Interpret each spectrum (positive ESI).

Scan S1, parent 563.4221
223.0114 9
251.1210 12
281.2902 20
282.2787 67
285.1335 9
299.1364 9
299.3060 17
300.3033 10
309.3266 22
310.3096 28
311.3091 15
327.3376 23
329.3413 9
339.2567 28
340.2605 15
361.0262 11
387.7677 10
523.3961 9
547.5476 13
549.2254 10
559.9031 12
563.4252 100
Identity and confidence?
Ion formula probably C32H60NaO6+. This scan alone may not settle the call. Much of the strong signal is not assigned to this ion. It comes off at 5.5 min.

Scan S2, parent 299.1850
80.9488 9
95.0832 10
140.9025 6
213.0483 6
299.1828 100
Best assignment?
Ion formula probably C16H27O5+. It comes off at 6.6 min.

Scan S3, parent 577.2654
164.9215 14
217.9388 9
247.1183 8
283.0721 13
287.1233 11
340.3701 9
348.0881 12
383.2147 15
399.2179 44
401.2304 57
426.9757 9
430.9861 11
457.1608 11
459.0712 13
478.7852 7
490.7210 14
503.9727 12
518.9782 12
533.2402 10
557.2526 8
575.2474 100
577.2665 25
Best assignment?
Ion formula probably C28H42NaO11+. This scan alone may not settle the call. It comes off at 3.5 min.

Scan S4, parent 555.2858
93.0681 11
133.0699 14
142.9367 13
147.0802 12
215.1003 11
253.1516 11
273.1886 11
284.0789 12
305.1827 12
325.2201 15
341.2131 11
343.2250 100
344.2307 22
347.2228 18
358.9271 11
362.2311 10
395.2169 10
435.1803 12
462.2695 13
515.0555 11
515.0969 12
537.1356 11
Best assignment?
Ion formula probably C28H43O11+. Another ion of the same compound would help confirm this. Estimated probability 0.50. It comes off at 3.5 min.
Assigned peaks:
435.1803 = C19H31O11+
395.2169 = C25H31O4+
347.2228 = C21H31O4+
343.2250 = C22H31O3+
325.2201 = C15H33O7+
147.0802 = C10H11O+
93.0681 = C7H9+

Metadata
Organism: Homo sapiens
Mass spectrometer: maXis
Study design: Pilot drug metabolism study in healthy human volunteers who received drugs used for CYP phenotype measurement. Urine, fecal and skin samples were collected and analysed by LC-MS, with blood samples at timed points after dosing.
Data set: DrugMetabolism
Repository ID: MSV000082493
